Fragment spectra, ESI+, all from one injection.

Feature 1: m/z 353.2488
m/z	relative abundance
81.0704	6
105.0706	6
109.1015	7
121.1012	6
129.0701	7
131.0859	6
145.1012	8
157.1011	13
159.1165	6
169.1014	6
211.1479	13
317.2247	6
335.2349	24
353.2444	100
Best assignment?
By mass alone: 169.1014 C13H13+, 157.1011 C12H13+, 145.1012 C11H13+, 131.0859 C10H11+, 129.0701 C10H9+, 121.1012 C9H13+, 109.1015 C8H13+, 105.0706 C8H9+, 81.0704 C6H9+. Elutes at 215 s.

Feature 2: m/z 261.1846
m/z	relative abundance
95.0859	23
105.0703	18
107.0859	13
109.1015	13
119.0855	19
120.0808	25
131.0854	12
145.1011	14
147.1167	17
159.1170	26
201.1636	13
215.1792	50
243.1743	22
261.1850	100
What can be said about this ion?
Precursor loses H2O to 243.1743, CH2O2 to 215.1792, C2H4O2 to 201.1636. By mass alone: 159.1170 C12H15+, 147.1167 C11H15+, 145.1011 C11H13+, 131.0854 C10H11+, 119.0855 C9H11+, 109.1015 C8H13+, 107.0859 C8H11+, 105.0703 C8H9+, 95.0859 C7H11+. Elutes at 215 s.

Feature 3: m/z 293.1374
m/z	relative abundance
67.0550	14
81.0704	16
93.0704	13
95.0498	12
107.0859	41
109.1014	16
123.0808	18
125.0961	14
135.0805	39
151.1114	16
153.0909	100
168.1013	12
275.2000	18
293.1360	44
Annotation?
Likely formula C16H20O5 ([M+H]+, ion C16H21O5+). Estimated probability 0.71. Elutes at 216 s.
Fragment ions: 293.1360: C16H21O5+ (precursor); 153.0909: C9H13O2+; 151.1114: C10H15O+; 135.0805: C9H11O+; 125.0961: C8H13O+; 123.0808: C8H11O+; 109.1014: C8H13+; 107.0859: C8H11+; 95.0498: C6H7O+; 93.0704: C7H9+; 81.0704: C6H9+; 67.0550: C5H7+

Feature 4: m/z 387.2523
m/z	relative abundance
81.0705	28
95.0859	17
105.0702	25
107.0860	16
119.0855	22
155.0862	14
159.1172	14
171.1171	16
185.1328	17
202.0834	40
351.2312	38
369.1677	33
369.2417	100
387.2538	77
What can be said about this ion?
Composition C24H35O4+; not identified further. Elutes at 216 s.

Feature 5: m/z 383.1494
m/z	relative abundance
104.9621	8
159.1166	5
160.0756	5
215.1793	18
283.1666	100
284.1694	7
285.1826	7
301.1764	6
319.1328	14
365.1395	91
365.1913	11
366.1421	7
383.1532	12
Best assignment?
Ion formula probably C17H28NaO6S+. Estimated probability 0.64. Elutes at 217 s.
Fragment ions: 383.1532: C17H28NaO6S+ (precursor); 365.1395: C17H26NaO5S+ loss of H2O; 285.1826: C17H26NaO2+ loss of H2O4S; 215.1793: C16H23+; 159.1166: C12H15+; 104.9621: H2NaO3S+

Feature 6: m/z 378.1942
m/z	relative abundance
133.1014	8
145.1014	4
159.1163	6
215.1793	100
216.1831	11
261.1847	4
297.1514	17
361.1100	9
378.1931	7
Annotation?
By mass alone: 133.1014 C10H13+. Tentative formulas, best first: C17H32NO6S+, score 0.29; C20H29ClN3O2+, score 0.10. Elutes at 217 s.

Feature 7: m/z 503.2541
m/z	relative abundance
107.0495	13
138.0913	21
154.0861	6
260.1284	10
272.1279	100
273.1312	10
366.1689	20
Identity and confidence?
Ion formula probably C30H35N2O5+. Estimated probability 0.64. Elutes at 218 s.
Fragment ions: 272.1279: C16H18NO3+; 260.1284: C15H18NO3+; 154.0861: C8H12NO2+; 138.0913: C8H12NO+; 107.0495: C7H7O+

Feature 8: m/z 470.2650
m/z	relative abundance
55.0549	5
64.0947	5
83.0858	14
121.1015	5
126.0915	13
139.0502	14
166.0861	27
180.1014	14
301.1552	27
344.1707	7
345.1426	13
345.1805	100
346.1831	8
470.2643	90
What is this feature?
Ion formula probably C26H36N3O5+. Possibly formed in the source. Estimated probability 0.80. Elutes at 218 s.
Fragment ions: 470.2643: C26H36N3O5+ (precursor); 345.1805: C19H25N2O4+; 301.1552: C17H21N2O3+; 180.1014: C10H14NO2+; 166.0861: C9H12NO2+; 139.0502: C6H7N2O2+; 126.0915: C7H12NO+; 121.1015: C9H13+; 83.0858: C6H11+; 55.0549: C4H7+

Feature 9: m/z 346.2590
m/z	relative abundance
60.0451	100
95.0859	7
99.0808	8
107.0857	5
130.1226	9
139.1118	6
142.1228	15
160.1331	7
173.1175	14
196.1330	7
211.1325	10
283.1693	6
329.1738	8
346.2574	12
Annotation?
By mass alone: 173.1175 C9H17O3+, 160.1331 C8H18NO2+, 142.1228 C8H16NO+, 139.1118 C9H15O+, 130.1226 C7H16NO+, 99.0808 C6H11O+, 95.0859 C7H11+. Elutes at 219 s.

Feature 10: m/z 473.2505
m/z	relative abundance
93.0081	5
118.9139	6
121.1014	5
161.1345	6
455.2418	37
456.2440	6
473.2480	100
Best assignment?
Precursor loses H2O to 455.2418. By mass alone: 121.1014 C9H13+. Elutes at 221 s.

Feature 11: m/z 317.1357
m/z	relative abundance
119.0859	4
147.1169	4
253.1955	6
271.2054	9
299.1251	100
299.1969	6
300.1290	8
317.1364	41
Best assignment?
Likely formula C16H22O5 ([M+Na]+, ion C16H22NaO5+). Estimated probability 0.75. Elutes at 221 s.
Fragment ions: 317.1364: C16H22NaO5+ (precursor); 299.1251: C16H20NaO4+ loss of H2O; 147.1169: C11H15+; 119.0859: C9H11+

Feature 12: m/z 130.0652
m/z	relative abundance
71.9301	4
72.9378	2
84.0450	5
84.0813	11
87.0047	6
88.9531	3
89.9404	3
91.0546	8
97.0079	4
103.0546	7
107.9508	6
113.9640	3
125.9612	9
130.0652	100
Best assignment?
Ion formula probably C9H8N+. Elutes at 223 s.

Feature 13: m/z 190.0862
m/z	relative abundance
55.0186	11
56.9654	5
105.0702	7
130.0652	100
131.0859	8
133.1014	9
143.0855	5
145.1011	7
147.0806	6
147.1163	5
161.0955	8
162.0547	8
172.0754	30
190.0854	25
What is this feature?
Tentatively Indole-3-propionic acid, O=C(O)CCc1c[nH]c2ccccc12 (C11H11NO2, [M+H]+). Likely class: Indoles and derivatives. Estimated probability 0.56. Elutes at 224 s.
Fragment ions: 190.0854: C11H12NO2+ (precursor); 172.0754: C11H10NO+ loss of H2O; 162.0547: C9H8NO2+ loss of C2H4; 147.0806: C10H11O+ loss of HNCO; 131.0859: C10H11+ loss of CHNO2; 130.0652: C9H8N+ loss of C2H4O2; 105.0702: C8H9+ loss of C3H3NO2; 55.0186: C3H3O+
Possible structures for C11H11NO2 [M+H]+ (probability): Indole-3-propionic acid, O=C(O)CCc1c[nH]c2ccccc12 0.56; none of these 0.44

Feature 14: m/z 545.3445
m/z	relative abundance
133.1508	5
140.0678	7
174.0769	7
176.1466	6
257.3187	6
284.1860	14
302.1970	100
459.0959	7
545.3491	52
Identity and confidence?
Tentative formulas, best first: C28H53N2O4S2+, score 0.10. Elutes at 225 s.

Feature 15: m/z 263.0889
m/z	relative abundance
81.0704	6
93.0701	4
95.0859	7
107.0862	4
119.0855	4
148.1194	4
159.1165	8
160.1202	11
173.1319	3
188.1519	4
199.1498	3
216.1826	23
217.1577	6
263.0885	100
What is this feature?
By mass alone: 119.0855 C9H11+, 107.0862 C8H11+, 95.0859 C7H11+, 93.0701 C7H9+, 81.0704 C6H9+. Elutes at 226 s.

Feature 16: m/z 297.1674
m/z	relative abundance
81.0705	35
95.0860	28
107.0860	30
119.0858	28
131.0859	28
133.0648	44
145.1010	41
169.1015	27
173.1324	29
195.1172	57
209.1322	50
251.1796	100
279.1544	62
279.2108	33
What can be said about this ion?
By mass alone: 173.1324 C13H17+, 169.1015 C13H13+, 145.1010 C11H13+, 131.0859 C10H11+, 119.0858 C9H11+, 107.0860 C8H11+, 95.0860 C7H11+, 81.0705 C6H9+. Elutes at 227 s.

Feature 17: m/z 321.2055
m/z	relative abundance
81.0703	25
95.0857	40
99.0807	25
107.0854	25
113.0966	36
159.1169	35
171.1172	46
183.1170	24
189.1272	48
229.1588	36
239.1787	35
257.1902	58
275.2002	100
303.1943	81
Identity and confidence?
Likely formula C19H28O4 ([M+H]+, ion C19H29O4+). Estimated probability 0.84. Elutes at 227 s.
Fragment ions: 275.2002: C18H27O2+ loss of CH2O2; 257.1902: C18H25O+ loss of CH2O2 + H2O; 229.1588: C16H21O+ loss of C3H8O3; 189.1272: C13H17O+; 171.1172: C13H15+; 159.1169: C12H15+; 113.0966: C7H13O+; 107.0854: C8H11+; 99.0807: C6H11O+; 95.0857: C7H11+; 81.0703: C6H9+

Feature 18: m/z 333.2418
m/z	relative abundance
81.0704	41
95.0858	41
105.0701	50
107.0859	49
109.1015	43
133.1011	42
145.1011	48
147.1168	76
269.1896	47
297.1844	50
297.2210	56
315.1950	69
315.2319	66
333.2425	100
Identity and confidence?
Likely formula C21H32O3 ([M+H]+, ion C21H33O3+). Likely class: Steroids and steroid derivatives. Estimated probability 0.84. Elutes at 227 s.
Fragment ions: 333.2425: C21H33O3+ (precursor); 315.2319: C21H31O2+ loss of H2O; 297.2210: C21H29O+ loss of 2 H2O; 269.1896: C19H25O+ loss of C2H8O2; 147.1168: C11H15+; 145.1011: C11H13+; 133.1011: C10H13+; 109.1015: C8H13+; 107.0859: C8H11+; 105.0701: C8H9+; 95.0858: C7H11+; 81.0704: C6H9+
Possible structures for C21H32O3 [M+H]+ (probability): Alfaxalone, CC(=O)C1CCC2C3CCC4CC(O)CCC4(C)C3C(=O)CC12C 0.30; CC(=O)C1=CCC2C3CCC4CC(O)C(O)CC4(C)C3CCC12C 0.13; 21-Hydroxypregnenolone, CC12CCC(O)CC1=CCC1C2CCC2(C)C(C(=O)CO)CCC12 0.12; CC(=O)C1CCC2C3CC(O)=C4CC(O)CCC4(C)C3CCC12C 0.08; none of these 0.37

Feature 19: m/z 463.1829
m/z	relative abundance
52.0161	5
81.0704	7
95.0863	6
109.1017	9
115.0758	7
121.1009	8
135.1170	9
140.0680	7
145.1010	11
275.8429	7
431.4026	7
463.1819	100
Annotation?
Ion formula probably C24H28N2NaO6+. A better scan would help confirm this. Estimated probability 0.59. Elutes at 228 s.
Fragment ions: 463.1819: C24H28N2NaO6+ (precursor); 145.1010: C11H13+; 140.0680: C5H11NNaO2+; 135.1170: C10H15+; 121.1009: C9H13+; 115.0758: C6H11O2+; 109.1017: C8H13+; 95.0863: C7H11+; 81.0704: C6H9+; 52.0161: CH3NNa+

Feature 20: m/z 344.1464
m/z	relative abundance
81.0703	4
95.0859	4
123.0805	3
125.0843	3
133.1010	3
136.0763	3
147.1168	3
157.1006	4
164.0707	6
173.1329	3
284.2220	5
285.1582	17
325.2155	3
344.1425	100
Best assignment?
By mass alone: 173.1329 C13H17+, 147.1168 C11H15+, 136.0763 C8H10NO+, 133.1010 C10H13+, 123.0805 C8H11O+, 95.0859 C7H11+, 81.0703 C6H9+. Elutes at 230 s.

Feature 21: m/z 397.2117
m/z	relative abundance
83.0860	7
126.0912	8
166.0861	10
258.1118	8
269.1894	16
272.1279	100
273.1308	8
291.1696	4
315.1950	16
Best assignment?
By mass alone: 126.0912 C7H12NO+, 83.0860 C6H11+. Elutes at 230 s.

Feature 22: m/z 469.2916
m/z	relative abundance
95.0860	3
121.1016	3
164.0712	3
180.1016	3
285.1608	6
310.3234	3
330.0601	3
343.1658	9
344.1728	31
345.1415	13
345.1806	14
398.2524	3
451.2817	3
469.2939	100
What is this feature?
Composition C27H42NaO5+; not identified further. This ion alone may not settle the call. Elutes at 231 s.

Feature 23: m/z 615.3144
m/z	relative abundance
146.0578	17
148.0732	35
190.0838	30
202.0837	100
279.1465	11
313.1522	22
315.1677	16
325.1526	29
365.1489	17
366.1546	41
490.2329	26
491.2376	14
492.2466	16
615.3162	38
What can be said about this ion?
Tentatively Urobilinogen, CCC1=C(C)C(Cc2[nH]c(Cc3[nH]c(CC4NC(=O)C(C)=C4CC)c(C)c3CCC(=O)O)c(CCC(=O)O)c2C)NC1=O (C33H44N4O6, [M+Na]+). Likely class: Tetrapyrroles and derivatives. Estimated probability 0.69. Elutes at 231 s.
Fragment ions: 615.3162: C33H44N4NaO6+ (precursor); 492.2466: C26H35N3NaO5+; 365.1489: C19H22N2NaO4+; 325.1526: C17H22N2NaO3+; 313.1522: C16H22N2NaO3+; 202.0837: C10H13NNaO2+; 190.0838: C9H13NNaO2+; 148.0732: C7H11NNaO+; 146.0578: C7H9NNaO+
Possible structures for C33H44N4O6 [M+Na]+ (probability): Urobilinogen, CCC1=C(C)C(Cc2[nH]c(Cc3[nH]c(CC4NC(=O)C(C)=C4CC)c(C)c3CCC(=O)O)c(CCC(=O)O)c2C)NC1=O 0.69; CCC1=C(C)C(Cc2[nH]c(Cc3[nH]c(CC4NC(=O)C(CC)=C4C)c(C)c3CCC(=O)O)c(CCC(=O)O)c2C)NC1=O 0.08; none of these 0.23

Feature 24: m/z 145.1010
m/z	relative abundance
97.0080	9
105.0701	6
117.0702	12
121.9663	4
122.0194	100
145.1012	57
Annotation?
Composition C11H13+; not identified further. Much of the strong signal is not assigned to this ion. Elutes at 232 s.

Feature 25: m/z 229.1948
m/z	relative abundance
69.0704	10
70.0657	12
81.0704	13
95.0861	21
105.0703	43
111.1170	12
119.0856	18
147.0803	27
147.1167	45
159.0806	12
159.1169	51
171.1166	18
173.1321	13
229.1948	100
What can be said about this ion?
Precursor loses C4H8 to 173.1321. By mass alone: 171.1166 C13H15+, 159.1169 C12H15+, 147.1167 C11H15+, 119.0856 C9H11+, 111.1170 C8H15+, 105.0703 C8H9+, 95.0861 C7H11+, 81.0704 C6H9+, 69.0704 C5H9+. Elutes at 232 s.

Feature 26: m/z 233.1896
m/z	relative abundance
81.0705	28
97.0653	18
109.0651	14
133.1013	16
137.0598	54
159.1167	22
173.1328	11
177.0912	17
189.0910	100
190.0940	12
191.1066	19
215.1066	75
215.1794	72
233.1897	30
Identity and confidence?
Ion formula probably C16H25O+. Elutes at 233 s.

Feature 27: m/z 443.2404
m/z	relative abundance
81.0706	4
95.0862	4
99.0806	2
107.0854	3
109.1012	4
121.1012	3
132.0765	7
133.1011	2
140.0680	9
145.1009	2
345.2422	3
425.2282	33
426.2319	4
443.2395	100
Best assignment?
Likely formula C24H36O6 ([M+Na]+, ion C24H36NaO6+). Elutes at 237 s.

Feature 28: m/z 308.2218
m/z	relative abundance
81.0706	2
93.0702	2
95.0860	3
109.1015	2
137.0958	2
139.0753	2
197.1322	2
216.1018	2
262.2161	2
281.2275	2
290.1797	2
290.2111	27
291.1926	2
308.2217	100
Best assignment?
Composition C18H30NO3+; not identified further. A better scan would help confirm this. Estimated probability 0.97. Elutes at 238 s.
Fragment ions: 308.2217: C18H30NO3+ (precursor); 290.2111: C18H28NO2+ loss of H2O; 262.2161: C17H28NO+ loss of CH2O2; 197.1322: C15H17+; 139.0753: C8H11O2+; 137.0958: C9H13O+; 109.1015: C8H13+; 95.0860: C7H11+; 93.0702: C7H9+; 81.0706: C6H9+
Possible structures for C18H29NO3 [M+H]+ (probability): CC12CCC(O)C=C1CC(O)C1C2NCC2(C)C(O)CCC12 0.09; CC12CCC(O)CC1=CC(O)C1C2NCC2(C)C(O)CCC12 0.05; none of these 0.86

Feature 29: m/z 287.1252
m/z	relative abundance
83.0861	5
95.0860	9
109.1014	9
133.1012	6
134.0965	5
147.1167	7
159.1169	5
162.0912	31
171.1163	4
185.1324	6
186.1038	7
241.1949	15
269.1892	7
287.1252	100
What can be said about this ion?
Likely formula C15H20O4 ([M+Na]+, ion C15H20NaO4+). Estimated probability 0.75. Elutes at 239 s.
Fragment ions: 287.1252: C15H20NaO4+ (precursor); 186.1038: C13H14O+•; 185.1324: C14H17+; 171.1163: C13H15+; 159.1169: C12H15+; 147.1167: C11H15+; 133.1012: C10H13+; 109.1014: C8H13+; 95.0860: C7H11+; 83.0861: C6H11+

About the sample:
Species: Rattus norvegicus
Instrument: Q Exactive
Extract: methanol-water methanol-water (1:1)
Treatment: control diet
Strain: Sprague Dawley
Time: time point 2
Latitude and longitude as deposited: 42.06 N, 87.67 W
Method: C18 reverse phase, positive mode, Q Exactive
Material: feces
Title: ONR Primary - Stool and Plasma
